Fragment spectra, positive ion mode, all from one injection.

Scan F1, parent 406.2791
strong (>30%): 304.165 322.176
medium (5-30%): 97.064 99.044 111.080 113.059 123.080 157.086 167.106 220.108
Small ions: 157.086 C8H13O3+, 123.080 C8H11O+, 111.080 C7H11O+. Retention time: 296 s.

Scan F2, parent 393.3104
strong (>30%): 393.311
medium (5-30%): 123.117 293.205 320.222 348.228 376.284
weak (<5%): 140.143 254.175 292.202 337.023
Mass differences fit NH3 to 376.284. Tentative composition C23H41N2O3+. This scan alone may not settle the call. Retention time: 363 s.

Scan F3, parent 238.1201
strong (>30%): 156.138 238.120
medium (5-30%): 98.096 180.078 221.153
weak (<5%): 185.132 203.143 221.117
Small ions: 156.138 C9H18NO+, 98.096 C6H12N+. Formula candidates: C9H21NO4P+, score 0.10. Retention time: 314 s.

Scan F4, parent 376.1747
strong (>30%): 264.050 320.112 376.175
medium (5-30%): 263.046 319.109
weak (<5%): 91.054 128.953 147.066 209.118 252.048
Mass differences fit C4H8 to 320.112. Tentative composition C20H26NO6+. This scan alone may not settle the call. Retention time: 328 s.

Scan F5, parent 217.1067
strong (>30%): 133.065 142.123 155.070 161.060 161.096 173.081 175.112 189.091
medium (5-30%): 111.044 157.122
Fragment formulas: 173.081 C8H13O4+, 155.070 C8H11O3+, 133.065 C9H9O+, 111.044 C6H7O2+. Tentative composition C10H17O5+. Retention time: 295 s.

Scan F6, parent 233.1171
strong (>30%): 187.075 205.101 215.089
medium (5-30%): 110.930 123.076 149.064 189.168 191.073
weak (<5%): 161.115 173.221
Mass differences fit C2H6O to 187.075. Composition C14H17O3+; not identified further. This scan alone may not settle the call. Retention time: 333 s.

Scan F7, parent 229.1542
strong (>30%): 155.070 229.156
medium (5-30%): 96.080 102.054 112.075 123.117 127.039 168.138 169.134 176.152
Mass differences fit C2H4O2 to 169.134. Composition C11H21N2O3+; not identified further. This scan alone may not settle the call. Retention time: 302 s.

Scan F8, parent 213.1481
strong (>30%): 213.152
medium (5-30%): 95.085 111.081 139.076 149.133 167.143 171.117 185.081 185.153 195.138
Mass differences fit H2O to 195.138, CO to 185.153, CH2O2 to 167.143, CH2O2 + H2O to 149.133. Small ions: 167.143 C11H19O+, 149.133 C11H17+, 111.081 C7H11O+, 95.085 C7H11+. Retention time: 323 s.

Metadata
Species: Homo sapiens
Mass spectrometer: LTQ Orbitrap Velos
Time: 18 hours
Material: Calu-3 2B4 cells
Method: lipidomics, positive mode
Treatment: mock infection
Data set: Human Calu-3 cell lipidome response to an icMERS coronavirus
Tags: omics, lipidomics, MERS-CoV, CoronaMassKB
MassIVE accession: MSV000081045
